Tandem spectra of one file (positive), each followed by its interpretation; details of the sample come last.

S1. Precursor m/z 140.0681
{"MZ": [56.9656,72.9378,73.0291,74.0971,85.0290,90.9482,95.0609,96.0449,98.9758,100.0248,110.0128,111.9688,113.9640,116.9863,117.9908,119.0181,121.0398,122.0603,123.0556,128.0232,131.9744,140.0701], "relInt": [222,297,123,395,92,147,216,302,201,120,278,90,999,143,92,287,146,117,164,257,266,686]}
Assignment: Reads as inorganic or metal-containing ion. A better scan would help confirm this. RT 0.2 min.

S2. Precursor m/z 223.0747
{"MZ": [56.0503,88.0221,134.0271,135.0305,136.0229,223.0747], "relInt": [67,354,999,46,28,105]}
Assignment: [M+H]+ of C7H14N2O4S, probably Cystathionine, NC(CCSCC(N)C(=O)O)C(=O)O. Class: Carboxylic acids and derivatives. RT 0.3 min.
Assigned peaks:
- 223.0747 C7H15N2O4S+ precursor
- 134.0271 C4H8NO2S+ loss of C3H7NO2
- 88.0221 C3H6NS+
- 56.0503 C3H6N+
Candidates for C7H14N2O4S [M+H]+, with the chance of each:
- 0.88 Cystathionine, NC(CCSCC(N)C(=O)O)C(=O)O
- 0.12 other

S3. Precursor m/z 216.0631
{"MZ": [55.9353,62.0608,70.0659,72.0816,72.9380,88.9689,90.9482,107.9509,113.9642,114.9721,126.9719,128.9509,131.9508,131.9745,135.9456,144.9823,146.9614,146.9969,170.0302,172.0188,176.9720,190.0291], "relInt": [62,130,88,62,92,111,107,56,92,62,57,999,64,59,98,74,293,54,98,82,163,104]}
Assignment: Ion formula probably C5H15NO6P+. A better scan would help confirm this. Much of the strong signal is not assigned to this ion. RT 0.3 min.

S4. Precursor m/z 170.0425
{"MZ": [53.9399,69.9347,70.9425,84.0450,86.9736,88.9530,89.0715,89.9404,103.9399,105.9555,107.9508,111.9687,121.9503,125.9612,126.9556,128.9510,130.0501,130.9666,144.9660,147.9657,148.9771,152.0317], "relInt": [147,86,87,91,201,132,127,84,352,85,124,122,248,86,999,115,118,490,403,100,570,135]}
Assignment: Ion C5H9NNaO4+, likely [M+Na]+ of C5H9NO4; structure open. Much of the strong signal is not assigned to this ion. RT 0.3 min.

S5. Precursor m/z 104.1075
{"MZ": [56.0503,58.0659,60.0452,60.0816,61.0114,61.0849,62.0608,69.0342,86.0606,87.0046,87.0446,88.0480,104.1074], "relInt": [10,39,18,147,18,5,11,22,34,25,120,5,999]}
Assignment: C5H14NO, seen as [M]+; assigned to Choline, C[N+](C)(C)CCO. RT 0.3 min.

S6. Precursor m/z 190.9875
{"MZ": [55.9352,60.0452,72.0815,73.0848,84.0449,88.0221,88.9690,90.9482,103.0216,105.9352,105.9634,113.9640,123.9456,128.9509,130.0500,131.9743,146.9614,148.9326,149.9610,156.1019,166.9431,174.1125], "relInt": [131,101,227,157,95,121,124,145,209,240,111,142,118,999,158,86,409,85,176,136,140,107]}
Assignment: Reads as inorganic or metal-containing ion. RT 0.3 min.

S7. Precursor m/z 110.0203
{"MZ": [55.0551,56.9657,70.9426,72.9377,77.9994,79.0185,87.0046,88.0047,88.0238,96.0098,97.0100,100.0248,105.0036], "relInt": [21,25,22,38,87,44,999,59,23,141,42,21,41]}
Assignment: Reads as magnesium adduct ion (MgC2H4N3O+). A better scan would help confirm this. RT 0.3 min.

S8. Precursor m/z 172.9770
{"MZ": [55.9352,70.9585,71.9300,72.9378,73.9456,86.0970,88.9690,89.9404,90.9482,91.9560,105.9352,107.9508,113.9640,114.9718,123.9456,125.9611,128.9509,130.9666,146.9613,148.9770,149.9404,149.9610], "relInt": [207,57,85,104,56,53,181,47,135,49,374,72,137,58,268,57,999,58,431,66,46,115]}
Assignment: Reads as inorganic or metal-containing ion. RT 0.3 min.

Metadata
Sample origin: Homo sapiens
Instrument: Q Exactive
Study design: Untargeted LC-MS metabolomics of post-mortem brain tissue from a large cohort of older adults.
This injection: material: brain tissue
Project: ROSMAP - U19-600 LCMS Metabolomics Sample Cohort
Tags: brain
MassIVE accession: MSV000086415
